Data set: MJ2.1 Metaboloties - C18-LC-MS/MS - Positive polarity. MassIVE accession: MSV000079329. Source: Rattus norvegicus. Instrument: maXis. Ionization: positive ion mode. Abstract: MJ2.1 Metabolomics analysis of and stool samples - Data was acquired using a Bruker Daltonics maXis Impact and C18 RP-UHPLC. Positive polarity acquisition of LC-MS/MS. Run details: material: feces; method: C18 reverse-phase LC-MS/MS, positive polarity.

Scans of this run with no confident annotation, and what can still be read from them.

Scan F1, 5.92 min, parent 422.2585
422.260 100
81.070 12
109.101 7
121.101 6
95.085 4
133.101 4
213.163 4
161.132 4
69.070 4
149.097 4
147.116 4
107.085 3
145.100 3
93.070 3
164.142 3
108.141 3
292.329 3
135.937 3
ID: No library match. No formula scored well. Small ions: 161.132 C12H17+, 149.097 C10H13O+, 147.116 C11H15+, 133.101 C10H13+, 121.101 C9H13+, 109.101 C8H13+, 107.085 C8H11+, 95.085 C7H11+, 93.070 C7H9+, 81.070 C6H9+, 69.070 C5H9+.

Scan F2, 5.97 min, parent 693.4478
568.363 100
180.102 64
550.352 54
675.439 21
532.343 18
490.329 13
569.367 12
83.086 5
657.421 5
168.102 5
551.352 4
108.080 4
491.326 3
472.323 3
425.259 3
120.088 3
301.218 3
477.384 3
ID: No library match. No formula scored well. Neutral losses: H2O to 675.439. Small ions: 83.086 C6H11+.

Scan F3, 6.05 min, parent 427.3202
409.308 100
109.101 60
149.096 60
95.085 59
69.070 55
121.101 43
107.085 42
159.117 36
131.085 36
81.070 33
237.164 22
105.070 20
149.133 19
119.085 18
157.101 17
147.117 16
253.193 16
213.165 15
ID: Composition C28H43O3+; not identified further. This scan alone may not settle the call.
Peak formulas, by exact mass: 69.070 = C5H9+; 81.070 = C6H9+; 95.085 = C7H11+; 105.070 = C8H9+; 107.085 = C8H11+; 109.101 = C8H13+; 119.085 = C9H11+; 121.101 = C9H13+; 131.085 = C10H11+; 147.117 = C11H15+; 149.096 = C10H13O+; 149.133 = C11H17+; 157.101 = C12H13+; 159.117 = C12H15+; 213.165 = C16H21+; 237.164 = C18H21+

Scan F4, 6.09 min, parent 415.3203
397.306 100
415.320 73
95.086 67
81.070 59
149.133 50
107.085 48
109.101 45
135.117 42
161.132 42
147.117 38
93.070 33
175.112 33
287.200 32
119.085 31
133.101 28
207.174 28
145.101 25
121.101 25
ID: Composition C27H43O3+; not identified further.
Peak formulas, by exact mass: 81.070 = C6H9+; 93.070 = C7H9+; 95.086 = C7H11+; 107.085 = C8H11+; 109.101 = C8H13+; 119.085 = C9H11+; 121.101 = C9H13+; 133.101 = C10H13+; 135.117 = C10H15+; 145.101 = C11H13+; 147.117 = C11H15+; 149.133 = C11H17+; 161.132 = C12H17+; 175.112 = C12H15O+; 207.174 = C14H23O+; 287.200 = C19H27O2+; 415.320 = precursor

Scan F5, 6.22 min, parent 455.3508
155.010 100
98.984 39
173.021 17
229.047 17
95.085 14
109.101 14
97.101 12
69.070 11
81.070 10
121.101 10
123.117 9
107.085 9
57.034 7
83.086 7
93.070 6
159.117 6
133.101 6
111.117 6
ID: Tentative composition C30H47O3+. This scan alone may not settle the call. Much of the strong signal is not assigned to this ion.

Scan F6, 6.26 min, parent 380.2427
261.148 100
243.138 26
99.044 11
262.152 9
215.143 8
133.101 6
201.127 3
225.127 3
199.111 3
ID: Likely formula C21H30O5 ([M+NH4]+, ion C21H34NO5+).
Peak formulas, by exact mass: 99.044 = C5H7O2+; 133.101 = C10H13+; 215.143 = C15H19O+; 261.148 = C16H21O3+

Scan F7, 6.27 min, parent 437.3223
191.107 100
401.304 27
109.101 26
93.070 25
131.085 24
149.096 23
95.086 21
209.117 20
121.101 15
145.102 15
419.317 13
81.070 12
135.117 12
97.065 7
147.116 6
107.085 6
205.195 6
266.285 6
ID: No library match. No formula scored well. Small ions: 149.096 C10H13O+, 147.116 C11H15+, 145.102 C11H13+, 135.117 C10H15+, 131.085 C10H11+, 121.101 C9H13+, 109.101 C8H13+, 107.085 C8H11+, 97.065 C6H9O+, 95.086 C7H11+, 93.070 C7H9+, 81.070 C6H9+.

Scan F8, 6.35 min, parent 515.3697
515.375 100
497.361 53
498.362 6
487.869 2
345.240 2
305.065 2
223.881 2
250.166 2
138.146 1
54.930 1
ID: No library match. Candidate ion formulas, none certain: C30H52NaO5+ 0.92. If right, neutral C30H52O5, [M+Na]+. Neutral losses: H2O to 497.361.

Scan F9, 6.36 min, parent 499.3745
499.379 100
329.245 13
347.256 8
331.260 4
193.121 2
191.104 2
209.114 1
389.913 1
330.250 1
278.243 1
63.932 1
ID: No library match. Candidate ion formulas, none certain: C30H52NaO4+ 0.09.

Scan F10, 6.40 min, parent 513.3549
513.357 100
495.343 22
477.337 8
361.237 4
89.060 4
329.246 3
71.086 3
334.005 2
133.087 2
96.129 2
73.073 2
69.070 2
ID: Tentative composition C30H50NaO5+.
Peak formulas, by exact mass: 69.070 = C5H9+; 71.086 = C5H11+; 361.237 = C22H33O4+; 495.343 = C30H48NaO4+ (H2O lost); 513.357 = precursor

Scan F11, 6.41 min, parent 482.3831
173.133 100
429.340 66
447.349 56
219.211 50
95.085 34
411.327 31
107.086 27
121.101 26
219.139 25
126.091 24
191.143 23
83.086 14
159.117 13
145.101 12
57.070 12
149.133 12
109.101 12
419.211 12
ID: Tentative composition C28H52NO5+. Another ion of the same compound would help confirm this.
Peak formulas, by exact mass: 57.070 = C4H9+; 83.086 = C6H11+; 95.085 = C7H11+; 107.086 = C8H11+; 109.101 = C8H13+; 121.101 = C9H13+; 145.101 = C11H13+; 149.133 = C11H17+; 159.117 = C12H15+; 173.133 = C13H17+; 191.143 = C13H19O+; 219.139 = C14H19O2+; 219.211 = C16H27+; 411.327 = C28H43O2+ (H9NO3 lost); 447.349 = C28H47O4+ (H2O + NH3 lost)

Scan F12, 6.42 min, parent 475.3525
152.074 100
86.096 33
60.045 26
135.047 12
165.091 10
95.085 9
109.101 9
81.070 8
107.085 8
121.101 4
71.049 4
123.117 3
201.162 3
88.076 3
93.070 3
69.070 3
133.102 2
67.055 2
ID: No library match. No formula scored well. Small ions: 109.101 C8H13+, 107.085 C8H11+, 95.085 C7H11+, 86.096 C5H12N+, 81.070 C6H9+, 60.045 C2H6NO+.

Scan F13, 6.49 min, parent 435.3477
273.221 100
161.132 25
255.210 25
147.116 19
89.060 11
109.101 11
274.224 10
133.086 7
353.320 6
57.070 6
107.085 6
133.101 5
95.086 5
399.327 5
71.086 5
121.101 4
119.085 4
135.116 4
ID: Tentative composition C27H47O4+. Another ion of the same compound would help confirm this.
Peak formulas, by exact mass: 57.070 = C4H9+; 71.086 = C5H11+; 95.086 = C7H11+; 107.085 = C8H11+; 109.101 = C8H13+; 119.085 = C9H11+; 121.101 = C9H13+; 133.101 = C10H13+; 147.116 = C11H15+; 161.132 = C12H17+; 273.221 = C19H29O+; 353.320 = C26H41+ (CH6O4 lost); 399.327 = C27H43O2+ (2 H2O lost)

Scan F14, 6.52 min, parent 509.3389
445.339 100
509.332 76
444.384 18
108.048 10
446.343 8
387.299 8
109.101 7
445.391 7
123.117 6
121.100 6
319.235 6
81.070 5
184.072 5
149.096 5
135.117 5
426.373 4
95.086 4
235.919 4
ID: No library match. No formula scored well. Small ions: 123.117 C9H15+, 109.101 C8H13+, 81.070 C6H9+.

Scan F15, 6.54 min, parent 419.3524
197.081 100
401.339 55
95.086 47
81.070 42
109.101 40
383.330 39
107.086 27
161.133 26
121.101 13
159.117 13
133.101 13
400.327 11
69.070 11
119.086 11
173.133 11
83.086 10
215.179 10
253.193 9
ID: Likely formula C27H46O3 ([M+H]+, ion C27H47O3+).
Peak formulas, by exact mass: 69.070 = C5H9+; 81.070 = C6H9+; 83.086 = C6H11+; 95.086 = C7H11+; 107.086 = C8H11+; 109.101 = C8H13+; 119.086 = C9H11+; 121.101 = C9H13+; 133.101 = C10H13+; 159.117 = C12H15+; 161.133 = C12H17+; 173.133 = C13H17+; 215.179 = C16H23+; 383.330 = C27H43O+ (2 H2O lost)
Chance of each structure for C27H46O3 [M+H]+: cholest-5-ene-3beta,7alpha,26-triol, CC(CO)CCCC(C)C1CCC2C3C(O)C=C4CC(O)CCC4(C)C3CCC12C, p=0.23; 24S,25-dihydroxycholesterol, CC(CCC(O)C(C)(C)O)C1CCC2C3CC=C4CC(O)CCC4(C)C3CCC12C, p=0.13; 20,22-dihydroxycholesterol, CC(C)CCC(O)C(C)(O)C1CCC2C3CC=C4CC(O)CCC4(C)C3CCC21C, p=0.11; CC(CCCC(C)(C)O)C1CCC2C(=CC=C3CC(O)C(C)C(O)C3)CCCC21C, p=0.04; Secosterol-B, CC(C)CCCC(C)C1CCC2C3C(CCC12C)C1(C)CCC(O)CC1(O)C3C=O, p=0.03; other, p=0.46

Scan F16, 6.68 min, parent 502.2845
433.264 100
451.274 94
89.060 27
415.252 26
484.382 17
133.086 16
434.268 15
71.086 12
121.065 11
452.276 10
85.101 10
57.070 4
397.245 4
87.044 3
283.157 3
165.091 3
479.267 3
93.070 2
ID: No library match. No formula scored well. Small ions: 133.086 C6H13O3+, 121.065 C8H9O+, 89.060 C4H9O2+, 85.101 C6H13+, 71.086 C5H11+.

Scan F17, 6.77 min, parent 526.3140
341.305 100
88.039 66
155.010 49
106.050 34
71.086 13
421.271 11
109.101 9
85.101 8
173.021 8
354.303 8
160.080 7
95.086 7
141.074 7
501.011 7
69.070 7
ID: Tentatively the lipid LPS 18:0 (C24H48NO9P, [M+H]+).
Peak formulas, by exact mass: 69.070 = C5H9+; 71.086 = C5H11+; 85.101 = C6H13+; 88.039 = C3H6NO2+; 95.086 = C7H11+; 106.050 = C3H8NO3+; 109.101 = C8H13+; 155.010 = C3H8O5P+; 173.021 = C3H10O6P+; 341.305 = C21H41O3+; 421.271 = C21H42O6P+

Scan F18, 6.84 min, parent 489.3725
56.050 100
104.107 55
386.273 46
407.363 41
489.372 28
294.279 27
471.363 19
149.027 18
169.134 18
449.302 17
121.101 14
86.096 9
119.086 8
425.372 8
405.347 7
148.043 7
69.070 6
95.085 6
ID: Tentative composition C26H53N2O4S+.
Peak formulas, by exact mass: 56.050 = C3H6N+; 69.070 = C5H9+; 86.096 = C5H12N+; 95.085 = C7H11+; 104.107 = C5H14NO+; 119.086 = C9H11+; 121.101 = C9H13+; 148.043 = C5H10NO2S+; 149.027 = C5H9O3S+; 169.134 = C9H17N2O+; 294.279 = C19H36NO+; 386.273 = C21H40NO3S+; 405.347 = C25H45N2O2+ (CH8O2S lost); 407.363 = C25H47N2O2+ (CH6O2S lost); 425.372 = C25H49N2O3+ (CH4OS lost); 471.363 = C26H51N2O3S+ (H2O lost); 489.372 = precursor

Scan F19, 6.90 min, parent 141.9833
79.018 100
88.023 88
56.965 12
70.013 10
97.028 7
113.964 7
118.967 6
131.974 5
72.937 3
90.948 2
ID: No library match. No formula scored well. Small ions: 79.018 C5H3O+.

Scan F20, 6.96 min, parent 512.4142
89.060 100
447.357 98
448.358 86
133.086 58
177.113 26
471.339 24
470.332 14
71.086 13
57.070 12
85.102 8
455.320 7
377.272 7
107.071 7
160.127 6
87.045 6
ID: Tentative composition C26H58NO8+.
Peak formulas, by exact mass: 57.070 = C4H9+; 71.086 = C5H11+; 85.102 = C6H13+; 87.045 = C4H7O2+; 89.060 = C4H9O2+; 107.071 = C4H11O3+; 133.086 = C6H13O3+; 177.113 = C8H17O4+

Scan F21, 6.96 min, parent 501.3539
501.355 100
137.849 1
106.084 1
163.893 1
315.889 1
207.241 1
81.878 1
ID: Composition C29H50NaO5+; not identified further. Another ion of the same compound would help confirm this.

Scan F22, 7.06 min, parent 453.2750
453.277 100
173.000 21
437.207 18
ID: Tentative composition C27H42KO3+. Another ion of the same compound would help confirm this.
Peak formulas, by exact mass: 173.000 = C8H6KO2+; 453.277 = precursor

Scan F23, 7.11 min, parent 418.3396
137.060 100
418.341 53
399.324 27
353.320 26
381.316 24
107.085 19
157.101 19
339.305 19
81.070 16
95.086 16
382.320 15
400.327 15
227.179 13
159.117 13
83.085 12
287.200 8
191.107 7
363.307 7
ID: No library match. No formula scored well. Neutral losses: 2 H2O to 382.320. Small ions: 159.117 C12H15+, 157.101 C12H13+, 107.085 C8H11+, 95.086 C7H11+, 83.085 C6H11+, 81.070 C6H9+.

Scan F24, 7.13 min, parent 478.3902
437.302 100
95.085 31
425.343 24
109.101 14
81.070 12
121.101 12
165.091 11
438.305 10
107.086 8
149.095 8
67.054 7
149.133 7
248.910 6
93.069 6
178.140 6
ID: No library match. No formula scored well. Small ions: 165.091 C10H13O2+, 149.133 C11H17+, 121.101 C9H13+, 109.101 C8H13+, 107.086 C8H11+, 95.085 C7H11+, 93.069 C7H9+, 81.070 C6H9+, 67.054 C5H7+.

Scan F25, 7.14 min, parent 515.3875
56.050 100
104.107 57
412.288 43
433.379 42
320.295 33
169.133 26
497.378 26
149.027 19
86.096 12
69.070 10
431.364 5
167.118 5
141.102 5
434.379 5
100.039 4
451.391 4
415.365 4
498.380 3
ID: Likely formula C28H54N2O4S ([M+H]+, ion C28H55N2O4S+).
Peak formulas, by exact mass: 56.050 = C3H6N+; 69.070 = C5H9+; 86.096 = C5H12N+; 100.039 = C4H6NO2+; 104.107 = C5H14NO+; 141.102 = C7H13N2O+; 149.027 = C5H9O3S+; 167.118 = C9H15N2O+; 169.133 = C9H17N2O+; 320.295 = C21H38NO+; 412.288 = C23H42NO3S+; 431.364 = C27H47N2O2+ (CH8O2S lost); 433.379 = C27H49N2O2+ (CH6O2S lost); 497.378 = C28H53N2O3S+ (H2O lost)
